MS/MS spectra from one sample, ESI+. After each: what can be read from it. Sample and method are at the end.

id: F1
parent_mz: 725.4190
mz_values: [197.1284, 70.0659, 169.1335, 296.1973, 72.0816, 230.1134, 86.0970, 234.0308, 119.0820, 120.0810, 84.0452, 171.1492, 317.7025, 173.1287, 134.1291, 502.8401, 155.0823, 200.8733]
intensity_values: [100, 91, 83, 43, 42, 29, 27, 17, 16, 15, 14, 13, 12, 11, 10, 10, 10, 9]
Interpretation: C33H57N8O10+; most likely C33H56N8O10 as [M+H]+. No structure assigned. Confidence 0.89. CE 35.

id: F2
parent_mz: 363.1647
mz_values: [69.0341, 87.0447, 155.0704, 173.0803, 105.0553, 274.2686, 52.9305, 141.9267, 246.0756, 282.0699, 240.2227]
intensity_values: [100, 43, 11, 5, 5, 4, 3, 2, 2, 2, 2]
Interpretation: [M+H]+ of C16H26O9, probably CC(O)CC(=O)OC(C)CC(=O)OC(C)CC(=O)OC(C)CC(=O)O. Class: Carboxylic acids and derivatives. Confidence 0.71. CE 35.
Chance of each structure for C16H26O9 [M+H]+: CC(O)CC(=O)OC(C)CC(=O)OC(C)CC(=O)OC(C)CC(=O)O, p=0.71; not listed, p=0.29

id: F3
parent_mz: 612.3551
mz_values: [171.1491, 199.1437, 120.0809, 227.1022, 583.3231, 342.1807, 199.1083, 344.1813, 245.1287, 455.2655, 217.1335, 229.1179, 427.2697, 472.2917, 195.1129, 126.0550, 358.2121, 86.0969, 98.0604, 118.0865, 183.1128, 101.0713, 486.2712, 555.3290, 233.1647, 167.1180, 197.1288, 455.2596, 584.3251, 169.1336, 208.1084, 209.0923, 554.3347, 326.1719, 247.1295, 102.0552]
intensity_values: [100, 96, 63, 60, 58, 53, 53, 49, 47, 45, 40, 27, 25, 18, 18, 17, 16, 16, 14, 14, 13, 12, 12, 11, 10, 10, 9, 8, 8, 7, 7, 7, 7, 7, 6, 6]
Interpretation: Fragments with one fitting formula: 171.1491 C9H19N2O+, 126.0550 C6H8NO2+, 120.0809 C8H10N+, 98.0604 C5H8NO+, 86.0969 C5H12N+. Possible markers: 120.0809 (phenylalanine immonium), 86.0969 (leucine or isoleucine immonium). CE 35.

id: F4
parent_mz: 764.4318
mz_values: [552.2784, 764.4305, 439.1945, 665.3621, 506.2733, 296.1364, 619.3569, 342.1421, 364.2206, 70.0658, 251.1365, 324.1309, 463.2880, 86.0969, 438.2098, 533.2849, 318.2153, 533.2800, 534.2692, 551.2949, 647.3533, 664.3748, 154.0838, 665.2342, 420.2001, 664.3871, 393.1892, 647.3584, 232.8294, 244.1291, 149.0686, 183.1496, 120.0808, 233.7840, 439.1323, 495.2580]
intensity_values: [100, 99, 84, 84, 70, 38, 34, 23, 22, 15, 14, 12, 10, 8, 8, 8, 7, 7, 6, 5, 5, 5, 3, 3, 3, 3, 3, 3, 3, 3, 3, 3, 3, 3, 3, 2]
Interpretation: [M+Na]+ of C38H59N7O8; a weak lead is CCC(C)C(NC(=O)C(NC(=O)C1CCCN1C(=O)C(Cc1ccccc1)NC(=O)C1CCCN1C(=O)CN)C(C)CC)C(=O)NC(C(=O)O)C(C)C or something close to it. Class: Polypeptides. Confidence 0.52. CE 35.
Chance of each structure for C38H59N7O8 [M+Na]+: CCC(C)C(NC(=O)C(NC(=O)C1CCCN1C(=O)C(Cc1ccccc1)NC(=O)C1CCCN1C(=O)CN)C(C)CC)C(=O)NC(C(=O)O)C(C)C, p=0.34; CCC(C)C(NC(=O)C1CCCN1C(=O)C(Cc1ccccc1)NC(=O)C1CCCN1C(=O)CN)C(=O)NC(CC(C)C)C(=O)NC(C(=O)O)C(C)C, p=0.16; not listed, p=0.50

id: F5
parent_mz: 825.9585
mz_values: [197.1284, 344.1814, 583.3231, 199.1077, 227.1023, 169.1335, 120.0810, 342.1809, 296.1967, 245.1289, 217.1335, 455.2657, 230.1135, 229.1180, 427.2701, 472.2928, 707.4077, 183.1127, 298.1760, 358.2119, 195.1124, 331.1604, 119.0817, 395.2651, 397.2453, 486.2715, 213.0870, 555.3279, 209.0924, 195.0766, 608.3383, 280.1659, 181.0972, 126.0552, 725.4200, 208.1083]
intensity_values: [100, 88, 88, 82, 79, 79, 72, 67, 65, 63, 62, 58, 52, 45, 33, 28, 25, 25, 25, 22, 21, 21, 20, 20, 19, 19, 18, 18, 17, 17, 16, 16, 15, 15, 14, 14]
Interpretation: Fragments with one fitting formula: 169.1335 C9H17N2O+, 126.0552 C6H8NO2+, 120.0810 C8H10N+, 119.0817 C4H11N2O2+. Possible markers: 120.0810 (phenylalanine immonium). CE 35.

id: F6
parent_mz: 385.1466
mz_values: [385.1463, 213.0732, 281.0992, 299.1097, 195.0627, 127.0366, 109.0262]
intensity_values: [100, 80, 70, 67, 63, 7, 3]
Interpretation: [M+Na]+ of C16H26O9, probably CC(O)CC(=O)OC(C)CC(=O)OC(C)CC(=O)OC(C)CC(=O)O. Class: Carboxylic acids and derivatives. Confidence 0.78. CE 35.
Chance of each structure for C16H26O9 [M+Na]+: CC(O)CC(=O)OC(C)CC(=O)OC(C)CC(=O)OC(C)CC(=O)O, p=0.78; not listed, p=0.22

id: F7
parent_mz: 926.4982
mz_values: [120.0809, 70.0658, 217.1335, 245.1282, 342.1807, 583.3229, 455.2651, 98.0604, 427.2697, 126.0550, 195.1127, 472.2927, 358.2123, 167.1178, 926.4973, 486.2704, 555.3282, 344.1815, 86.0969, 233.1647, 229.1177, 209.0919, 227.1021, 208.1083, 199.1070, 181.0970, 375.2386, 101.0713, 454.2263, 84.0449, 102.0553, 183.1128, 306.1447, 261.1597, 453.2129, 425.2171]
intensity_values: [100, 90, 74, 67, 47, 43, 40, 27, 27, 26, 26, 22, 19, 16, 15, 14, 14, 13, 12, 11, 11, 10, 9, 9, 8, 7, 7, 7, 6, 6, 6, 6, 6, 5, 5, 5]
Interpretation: [M+H]+ of C45H67N9O12; a weak lead is CCC(C)C(NC(=O)C(Cc1ccccc1)NC(=O)C1CCCN1C(=O)C1CCCN1C(=O)C(N)C(C)C)C(=O)NC(CCC(N)=O)C(=O)N1CCCC1C(=O)NC(CCC(=O)O)C(=O)O or something close to it. Confidence 0.50. CE 35.

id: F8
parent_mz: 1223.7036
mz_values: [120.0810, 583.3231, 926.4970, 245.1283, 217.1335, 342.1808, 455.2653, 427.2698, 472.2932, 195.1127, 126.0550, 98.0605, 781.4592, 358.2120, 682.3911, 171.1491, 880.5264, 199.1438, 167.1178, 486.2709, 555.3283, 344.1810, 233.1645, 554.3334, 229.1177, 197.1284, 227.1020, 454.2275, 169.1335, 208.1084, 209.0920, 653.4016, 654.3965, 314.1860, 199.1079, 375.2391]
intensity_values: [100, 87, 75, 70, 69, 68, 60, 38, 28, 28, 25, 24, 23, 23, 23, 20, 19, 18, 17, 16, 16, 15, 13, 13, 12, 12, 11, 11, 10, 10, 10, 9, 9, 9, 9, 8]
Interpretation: Best ion formula, uncertain: C60H95N12O15+. Confidence 0.55. CE 35.
